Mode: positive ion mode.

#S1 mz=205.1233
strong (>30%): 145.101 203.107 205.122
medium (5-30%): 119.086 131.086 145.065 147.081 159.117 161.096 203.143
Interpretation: Ion formula C13H17O2+; adduct and structure open. RT 8.5 min.
Annotated peaks: m/z 119.086 C9H11+ (loss of C4H6O2) | m/z 131.086 C10H11+ (loss of C3H6O2) | m/z 145.065 C10H9O+ (loss of C3H8O) | m/z 145.101 C11H13+ (loss of C2H4O2) | m/z 147.081 C10H11O+ (loss of C3H6O) | m/z 159.117 C12H15+ (loss of CH2O2) | m/z 161.096 C11H13O+ (loss of C2H4O) | m/z 205.122 precursor

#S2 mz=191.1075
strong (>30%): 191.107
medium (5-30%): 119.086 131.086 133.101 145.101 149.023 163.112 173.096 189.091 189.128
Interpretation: Ion formula C12H15O2+; adduct and structure open. RT 8.5 min.
Annotated peaks: m/z 119.086 C9H11+ (loss of C3H4O2) | m/z 131.086 C10H11+ (loss of C2H4O2) | m/z 133.101 C10H13+ (loss of C2H2O2) | m/z 145.101 C11H13+ (loss of CH2O2) | m/z 163.112 C11H15O+ (loss of CO) | m/z 173.096 C12H13O+ (loss of H2O) | m/z 191.107 precursor

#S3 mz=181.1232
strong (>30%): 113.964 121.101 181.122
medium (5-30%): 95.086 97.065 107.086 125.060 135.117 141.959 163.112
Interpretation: C11H17O2+; most likely C11H16O2 as [M+H]+. No structure assigned. RT 8.5 min.
Annotated peaks: m/z 95.086 C7H11+ (loss of C4H6O2) | m/z 97.065 C6H9O+ (loss of C5H8O) | m/z 107.086 C8H11+ (loss of C3H6O2) | m/z 125.060 C7H9O2+ (loss of C4H8) | m/z 135.117 C10H15+ (loss of CH2O2) | m/z 163.112 C11H15O+ (loss of H2O) | m/z 181.122 precursor

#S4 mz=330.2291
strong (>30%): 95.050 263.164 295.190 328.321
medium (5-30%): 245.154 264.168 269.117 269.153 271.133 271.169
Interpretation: Ion formula C17H32NO5+; adduct and structure open. RT 8.5 min.

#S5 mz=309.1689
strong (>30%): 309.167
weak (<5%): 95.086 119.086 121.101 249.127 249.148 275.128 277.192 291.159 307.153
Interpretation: Best ion formula, uncertain: C15H26NaO5+. RT 8.6 min.
Annotated peaks: m/z 95.086 C7H11+ | m/z 119.086 C9H11+ | m/z 249.148 C15H21O3+ (loss of H5NaO2) | m/z 291.159 C15H24NaO4+ (loss of H2O) | m/z 309.167 precursor

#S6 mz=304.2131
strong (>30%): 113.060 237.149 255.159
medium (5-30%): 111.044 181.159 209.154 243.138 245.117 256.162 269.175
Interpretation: C15H30NO5+; most likely C15H26O5 as [M+NH4]+. No structure assigned. RT 8.6 min.
Annotated peaks: m/z 111.044 C6H7O2+ | m/z 113.060 C6H9O2+ | m/z 181.159 C12H21O+ | m/z 209.154 C13H21O2+ (loss of C2H9NO3) | m/z 237.149 C14H21O3+ (loss of CH9NO2) | m/z 255.159 C14H23O4+ (loss of CH7NO) | m/z 269.175 C15H25O4+ (loss of H2O + NH3)

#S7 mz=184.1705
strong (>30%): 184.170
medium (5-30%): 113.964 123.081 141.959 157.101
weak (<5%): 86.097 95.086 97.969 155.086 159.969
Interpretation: Ion formula C11H22NO+; adduct and structure open. RT 8.6 min.

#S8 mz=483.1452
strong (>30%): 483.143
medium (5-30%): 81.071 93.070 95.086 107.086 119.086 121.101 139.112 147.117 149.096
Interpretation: Tentative formulas, best first: C29H23O7+ 0.51; C21H27N2O9S+ 0.20. If C29H23O7+: fragment formulas: 149.096 C10H13O+, 119.086 C9H11+, 107.086 C8H11+, 95.086 C7H11+, 93.070 C7H9+, 81.071 C6H9+. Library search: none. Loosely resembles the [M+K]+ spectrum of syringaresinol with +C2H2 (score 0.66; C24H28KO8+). RT 8.6 min.

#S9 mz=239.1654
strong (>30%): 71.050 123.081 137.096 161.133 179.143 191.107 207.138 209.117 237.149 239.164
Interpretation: C14H23O3+; most likely C14H22O3 as [M+H]+. No structure assigned. RT 8.6 min.
Annotated peaks: m/z 71.050 C4H7O+ | m/z 123.081 C8H11O+ | m/z 137.096 C9H13O+ | m/z 161.133 C12H17+ (loss of C2H6O3) | m/z 179.143 C12H19O+ (loss of C2H4O2) | m/z 191.107 C12H15O2+ (loss of C2H8O) | m/z 207.138 C13H19O2+ (loss of CH4O) | m/z 209.117 C12H17O3+ (loss of C2H6) | m/z 239.164 precursor

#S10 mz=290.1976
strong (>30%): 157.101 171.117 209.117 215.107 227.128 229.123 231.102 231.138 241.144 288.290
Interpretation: Best ion formula, uncertain: C14H28NO5+. RT 8.6 min.
Annotated peaks: m/z 157.101 C12H13+ | m/z 171.117 C13H15+ | m/z 209.117 C12H17O3+ (loss of C2H11NO2) | m/z 227.128 C12H19O4+ (loss of C2H9NO) | m/z 241.144 C13H21O4+ (loss of CH7NO)

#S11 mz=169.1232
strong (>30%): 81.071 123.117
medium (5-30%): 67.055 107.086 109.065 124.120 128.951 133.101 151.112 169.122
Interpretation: C10H17O2+; most likely C10H16O2 as [M+H]+. No structure assigned. RT 8.6 min.
Chance of each structure for C10H16O2 [M+H]+: Chrysanthemic acid, CC(C)=CC1C(C(=O)O)C1(C)C, p=0.09 | CC1COC(=O)C2C(C)CCC12, p=0.07 | other, p=0.84
Annotated peaks: m/z 67.055 C5H7+ | m/z 81.071 C6H9+ (loss of C4H8O2) | m/z 107.086 C8H11+ (loss of C2H6O2) | m/z 109.065 C7H9O+ (loss of C3H8O) | m/z 123.117 C9H15+ (loss of CH2O2) | m/z 133.101 C10H13+ (loss of 2 H2O) | m/z 151.112 C10H15O+ (loss of H2O) | m/z 169.122 precursor

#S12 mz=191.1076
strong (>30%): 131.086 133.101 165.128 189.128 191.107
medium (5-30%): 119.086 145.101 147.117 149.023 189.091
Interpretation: Ion formula C12H15O2+; adduct and structure open. RT 8.6 min.
Annotated peaks: m/z 119.086 C9H11+ (loss of C3H4O2) | m/z 131.086 C10H11+ (loss of C2H4O2) | m/z 133.101 C10H13+ (loss of C2H2O2) | m/z 145.101 C11H13+ (loss of CH2O2) | m/z 147.117 C11H15+ (loss of CO2) | m/z 191.107 precursor

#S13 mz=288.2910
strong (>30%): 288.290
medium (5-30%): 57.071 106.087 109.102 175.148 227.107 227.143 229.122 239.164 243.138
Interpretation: Best ion formula, uncertain: C17H38NO2+. RT 8.7 min.

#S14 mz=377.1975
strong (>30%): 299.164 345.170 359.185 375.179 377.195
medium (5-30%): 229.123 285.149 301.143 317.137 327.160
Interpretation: C21H29O6+; most likely C21H28O6 as [M+H]+. No structure assigned. Class: Prenol lipids. RT 8.7 min.
Chance of each structure for C21H28O6 [M+H]+: picrasin B, COC1=C(C)C2CC(=O)OC3CC4C(C)CC(O)C(=O)C4(C)C(C1=O)C32C, p=0.06 | C=C1C(=O)C23CC1CC(O)C2C12COC(OC)C1C(C)(C)CCC2OC3=O, p=0.06 | COC1=CCC2CC3OC(=O)C=C4C(C)C(OC)C(O)C(C2(C)C1=O)C43C, p=0.05 | 12alpha-Hydroxy-13,18-dehydroparain, C=C1C(O)C(O)C2C3(C)C(=O)C(OC)=CC(C)C3CC3OC(=O)CC1C32C, p=0.03 | other, p=0.80
Annotated peaks: m/z 229.123 C15H17O2+ | m/z 285.149 C18H21O3+ (loss of C3H8O3) | m/z 299.164 C19H23O3+ (loss of C2H6O3) | m/z 301.143 C18H21O4+ (loss of C3H8O2) | m/z 317.137 C18H21O5+ (loss of C3H8O) | m/z 327.160 C20H23O4+ (loss of CH6O2) | m/z 345.170 C20H25O5+ (loss of CH4O) | m/z 359.185 C21H27O5+ (loss of H2O) | m/z 377.195 precursor

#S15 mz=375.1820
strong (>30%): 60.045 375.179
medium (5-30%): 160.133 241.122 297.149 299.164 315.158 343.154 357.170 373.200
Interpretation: C21H27O6+; most likely C21H26O6 as [M+H]+. No structure assigned. This scan alone may not settle the call. RT 8.7 min.
Annotated peaks: m/z 241.122 C16H17O2+ | m/z 297.149 C19H21O3+ (loss of C2H6O3) | m/z 299.164 C19H23O3+ (loss of C2H4O3) | m/z 315.158 C19H23O4+ (loss of C2H4O2) | m/z 343.154 C20H23O5+ (loss of CH4O) | m/z 357.170 C21H25O5+ (loss of H2O) | m/z 375.179 precursor

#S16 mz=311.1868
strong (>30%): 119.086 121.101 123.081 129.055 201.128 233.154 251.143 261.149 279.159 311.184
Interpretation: C17H27O5+; most likely C17H26O5 as [M+H]+. No structure assigned. RT 8.7 min.
Annotated peaks: m/z 119.086 C9H11+ | m/z 123.081 C8H11O+ | m/z 129.055 C6H9O3+ | m/z 201.128 C14H17O+ | m/z 233.154 C15H21O2+ (loss of C2H6O3) | m/z 261.149 C16H21O3+ (loss of CH6O2) | m/z 279.159 C16H23O4+ (loss of CH4O) | m/z 311.184 precursor

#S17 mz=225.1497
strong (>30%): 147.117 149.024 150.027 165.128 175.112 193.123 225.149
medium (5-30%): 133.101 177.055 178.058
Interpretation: Ion formula C13H21O3+; adduct and structure open. RT 8.8 min.
Chance of each structure for C13H20O3 [M+H]+: Methyl jasmonate, CCC=CCC1C(=O)CCC1CC(=O)OC, p=0.32 | COC(=O)CCC1C(C)=CC(=O)CC1(C)C, p=0.04 | methyl 2-(2-methyl-3-oxo-5-prop-1-en-2-ylcyclohexyl)acetate, C=C(C)C1CC(=O)C(C)C(CC(=O)OC)C1, p=0.04 | other, p=0.60
Annotated peaks: m/z 133.101 C10H13+ (loss of C3H8O3) | m/z 147.117 C11H15+ (loss of C2H6O3) | m/z 165.128 C11H17O+ (loss of C2H4O2) | m/z 175.112 C12H15O+ (loss of CH6O2) | m/z 193.123 C12H17O2+ (loss of CH4O) | m/z 225.149 precursor

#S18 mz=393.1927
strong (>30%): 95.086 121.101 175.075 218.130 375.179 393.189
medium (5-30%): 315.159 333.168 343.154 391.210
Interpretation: Best ion formula, uncertain: C21H29O7+. RT 8.8 min.
Annotated peaks: m/z 95.086 C7H11+ | m/z 175.075 C11H11O2+ | m/z 218.130 C14H18O2+• | m/z 315.159 C19H23O4+ (loss of C2H6O3) | m/z 343.154 C20H23O5+ (loss of CH6O2) | m/z 375.179 C21H27O6+ (loss of H2O) | m/z 393.189 precursor

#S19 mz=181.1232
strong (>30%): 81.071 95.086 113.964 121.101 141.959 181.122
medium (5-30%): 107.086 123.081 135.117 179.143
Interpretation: C11H17O2+; most likely C11H16O2 as [M+H]+. No structure assigned. RT 8.8 min.
Annotated peaks: m/z 81.071 C6H9+ | m/z 95.086 C7H11+ (loss of C4H6O2) | m/z 107.086 C8H11+ (loss of C3H6O2) | m/z 123.081 C8H11O+ (loss of C3H6O) | m/z 135.117 C10H15+ (loss of CH2O2) | m/z 181.122 precursor

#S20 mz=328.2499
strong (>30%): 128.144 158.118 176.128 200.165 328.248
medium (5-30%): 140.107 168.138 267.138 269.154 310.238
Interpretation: Tentatively CC(C)CC1NC(=O)CCCCCCCC(C)OC(=O)CC1O or a related isomer (C18H33NO4, [M+H]+). RT 8.8 min.
Annotated peaks: m/z 128.144 C8H18N+ | m/z 140.107 C8H14NO+ | m/z 158.118 C8H16NO2+ | m/z 168.138 C10H18NO+ | m/z 176.128 C8H18NO3+ | m/z 200.165 C11H22NO2+ | m/z 310.238 C18H32NO3+ (loss of H2O) | m/z 328.248 precursor

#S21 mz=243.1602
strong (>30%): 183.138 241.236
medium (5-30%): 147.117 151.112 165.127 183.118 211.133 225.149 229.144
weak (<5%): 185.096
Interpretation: Best ion formula, uncertain: C13H23O4+. RT 8.8 min.

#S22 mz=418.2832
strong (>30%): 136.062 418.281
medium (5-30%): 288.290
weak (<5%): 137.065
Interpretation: Best ion formula, uncertain: C22H36N5O3+. RT 8.8 min.
Chance of each structure for C22H35N5O3 [M+H]+: CCCCCCCCCCCC(=O)Nc1ncnc2c1ncn2C1CCC(CO)O1, p=0.18 | COC(=O)CCCCCCCCCCCCCCC(=O)Nc1ncnc2nc[nH]c12 (in silico), p=0.07 | O=C(O)CCCCCCCCCCCCCCCC(=O)Nc1ncnc2nc[nH]c12 (in silico), p=0.04 | other, p=0.71
Annotated peaks: m/z 136.062 C5H6N5+ | m/z 418.281 precursor

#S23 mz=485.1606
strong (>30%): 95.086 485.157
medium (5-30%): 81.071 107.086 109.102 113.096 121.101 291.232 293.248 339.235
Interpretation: By mass alone: 113.096 C7H13O+, 109.102 C8H13+, 107.086 C8H11+, 95.086 C7H11+, 81.071 C6H9+. Formula: undetermined. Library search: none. RT 8.9 min.

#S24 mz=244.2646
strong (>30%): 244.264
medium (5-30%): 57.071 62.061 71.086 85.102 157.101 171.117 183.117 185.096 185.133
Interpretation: Ion formula C15H34NO+; adduct and structure open. RT 8.9 min.

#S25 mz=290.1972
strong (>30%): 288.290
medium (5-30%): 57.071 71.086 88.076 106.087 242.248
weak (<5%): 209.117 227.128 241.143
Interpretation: Ion formula C14H28NO5+; adduct and structure open. Some main peaks are unassigned, so the spectrum may be mixed. RT 8.9 min.

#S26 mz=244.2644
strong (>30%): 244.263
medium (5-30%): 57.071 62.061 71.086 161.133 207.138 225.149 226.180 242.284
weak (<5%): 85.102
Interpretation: Ion formula C15H34NO+; adduct and structure open. RT 9.0 min.

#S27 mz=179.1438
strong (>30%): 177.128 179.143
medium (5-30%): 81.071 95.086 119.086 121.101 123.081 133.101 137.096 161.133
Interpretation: Ion formula C12H19O+; adduct and structure open. RT 9.0 min.
Annotated peaks: m/z 81.071 C6H9+ (loss of C6H10O) | m/z 95.086 C7H11+ (loss of C5H8O) | m/z 119.086 C9H11+ (loss of C3H8O) | m/z 123.081 C8H11O+ (loss of C4H8) | m/z 133.101 C10H13+ (loss of C2H6O) | m/z 137.096 C9H13O+ (loss of C3H6) | m/z 161.133 C12H17+ (loss of H2O) | m/z 179.143 precursor

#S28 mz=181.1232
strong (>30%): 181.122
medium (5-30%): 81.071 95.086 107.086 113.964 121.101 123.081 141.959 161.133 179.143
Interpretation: C11H17O2+; most likely C11H16O2 as [M+H]+. No structure assigned. RT 9.0 min.
Annotated peaks: m/z 81.071 C6H9+ | m/z 95.086 C7H11+ (loss of C4H6O2) | m/z 107.086 C8H11+ (loss of C3H6O2) | m/z 123.081 C8H11O+ (loss of C3H6O) | m/z 181.122 precursor

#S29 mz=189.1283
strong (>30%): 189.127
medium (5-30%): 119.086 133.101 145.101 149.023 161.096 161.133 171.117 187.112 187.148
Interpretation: Ion formula C13H17O+; adduct and structure open. RT 9.0 min.
Annotated peaks: m/z 119.086 C9H11+ (loss of C4H6O) | m/z 133.101 C10H13+ (loss of C3H4O) | m/z 145.101 C11H13+ (loss of C2H4O) | m/z 161.096 C11H13O+ (loss of C2H4) | m/z 161.133 C12H17+ (loss of CO) | m/z 171.117 C13H15+ (loss of H2O) | m/z 189.127 precursor

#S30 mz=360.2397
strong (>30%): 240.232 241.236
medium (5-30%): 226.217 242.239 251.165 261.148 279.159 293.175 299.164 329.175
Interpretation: Ion formula C18H34NO6+; adduct and structure open. RT 9.0 min.

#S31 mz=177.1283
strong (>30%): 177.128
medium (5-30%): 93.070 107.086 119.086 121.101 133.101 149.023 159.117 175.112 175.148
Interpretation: Ion formula C12H17O+; adduct and structure open. RT 9.0 min.
Annotated peaks: m/z 93.070 C7H9+ (loss of C5H8O) | m/z 107.086 C8H11+ (loss of C4H6O) | m/z 119.086 C9H11+ (loss of C3H6O) | m/z 133.101 C10H13+ (loss of C2H4O) | m/z 159.117 C12H15+ (loss of H2O) | m/z 177.128 precursor

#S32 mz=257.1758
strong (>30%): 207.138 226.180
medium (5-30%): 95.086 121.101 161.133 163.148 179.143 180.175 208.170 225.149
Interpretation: Best ion formula, uncertain: C14H25O4+. RT 9.1 min.
Annotated peaks: m/z 95.086 C7H11+ | m/z 161.133 C12H17+ (loss of C2H8O4) | m/z 163.148 C12H19+ (loss of C2H6O4) | m/z 179.143 C12H19O+ (loss of C2H6O3) | m/z 207.138 C13H19O2+ (loss of CH6O2) | m/z 225.149 C13H21O3+ (loss of CH4O)

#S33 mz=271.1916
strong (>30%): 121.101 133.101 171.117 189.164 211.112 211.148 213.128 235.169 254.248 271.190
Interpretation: Best ion formula, uncertain: C15H27O4+. RT 9.1 min.
Annotated peaks: m/z 133.101 C10H13+ | m/z 171.117 C13H15+ | m/z 189.164 C14H21+ (loss of CH6O4) | m/z 235.169 C15H23O2+ (loss of 2 H2O) | m/z 271.190 precursor

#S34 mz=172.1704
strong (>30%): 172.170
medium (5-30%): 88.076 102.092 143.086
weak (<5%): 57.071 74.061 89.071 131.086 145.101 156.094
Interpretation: C10H22NO+; most likely C10H21NO as [M+H]+. No structure assigned. RT 9.1 min.
Chance of each structure for C10H21NO [M+H]+: Decanamide, CCCCCCCCCC(N)=O, p=0.37 | other, p=0.63
Annotated peaks: m/z 57.071 C4H9+ | m/z 74.061 C3H8NO+ (loss of C7H14) | m/z 88.076 C4H10NO+ (loss of C6H12) | m/z 102.092 C5H12NO+ (loss of C5H10) | m/z 172.170 precursor

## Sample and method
Listed for the study as a whole: Synechococcus, environmental samples
MS platform: Q Exactive HF-X
Preparation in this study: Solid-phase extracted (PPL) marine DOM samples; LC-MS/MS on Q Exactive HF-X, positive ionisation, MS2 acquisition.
Method: positive mode, MS2, Q Exactive HF-X
Data set: DOM Interlab-LCMS 2021 - lab 18
